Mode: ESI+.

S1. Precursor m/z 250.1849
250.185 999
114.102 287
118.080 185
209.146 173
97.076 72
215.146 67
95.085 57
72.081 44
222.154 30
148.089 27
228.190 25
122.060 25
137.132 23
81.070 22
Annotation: Losses from the precursor: C2H4 to 222.154. Low-mass fragments fit 72.081 C4H10N+. tR 7.4 min.

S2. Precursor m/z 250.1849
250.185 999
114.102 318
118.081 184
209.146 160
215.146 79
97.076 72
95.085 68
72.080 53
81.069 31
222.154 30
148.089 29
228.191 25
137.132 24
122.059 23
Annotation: Low-mass fragments fit 72.080 C4H10N+. tR 7.5 min.

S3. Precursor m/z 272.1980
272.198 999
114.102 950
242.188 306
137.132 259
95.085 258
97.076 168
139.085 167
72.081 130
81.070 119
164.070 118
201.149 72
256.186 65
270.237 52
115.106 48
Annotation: Losses from the precursor: CH2O to 242.188. Composition C16H27NNaO+; not identified further. This ion alone may not settle the call. tR 7.4 min.

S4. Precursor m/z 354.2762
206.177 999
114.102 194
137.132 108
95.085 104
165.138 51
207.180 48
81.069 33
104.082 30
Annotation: Formula candidates: C19H36N3O3+, score 0.16. tR 7.5 min.

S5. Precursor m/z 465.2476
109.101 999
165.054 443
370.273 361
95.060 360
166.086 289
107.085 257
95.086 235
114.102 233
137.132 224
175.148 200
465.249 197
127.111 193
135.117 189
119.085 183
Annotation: Best ion formula, uncertain: C25H37O8+. (p = 0.79). tR 7.5 min.

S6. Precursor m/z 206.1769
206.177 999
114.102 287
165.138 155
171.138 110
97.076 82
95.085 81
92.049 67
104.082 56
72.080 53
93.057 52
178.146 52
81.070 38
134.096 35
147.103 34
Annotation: Losses from the precursor: C2H4 to 178.146, C3H9N to 147.103. tR 7.4 min.

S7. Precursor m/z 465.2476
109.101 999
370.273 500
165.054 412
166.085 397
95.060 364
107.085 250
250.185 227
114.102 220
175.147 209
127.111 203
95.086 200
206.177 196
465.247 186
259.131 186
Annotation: Best ion formula, uncertain: C25H37O8+. (p = 0.79). tR 7.4 min.

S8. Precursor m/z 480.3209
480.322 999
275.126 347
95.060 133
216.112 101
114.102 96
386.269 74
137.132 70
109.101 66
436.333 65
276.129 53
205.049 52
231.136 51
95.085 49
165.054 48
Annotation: Losses from the precursor: CO2 to 436.333. Best ion formula, uncertain: C29H42N3O3+. (p = 0.51). tR 7.4 min.

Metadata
Source: Dictyonella (sponge)
Preparation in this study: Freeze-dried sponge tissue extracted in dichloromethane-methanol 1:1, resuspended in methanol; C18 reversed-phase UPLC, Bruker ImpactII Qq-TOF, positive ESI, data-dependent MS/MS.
This injection: method: C18 reversed phase, positive ESI, Bruker ImpactII Qq-TOF; extract: dichloromethane-methanol (1:1); setting: Solomon Islands; material: frozen sponge tissue
Title: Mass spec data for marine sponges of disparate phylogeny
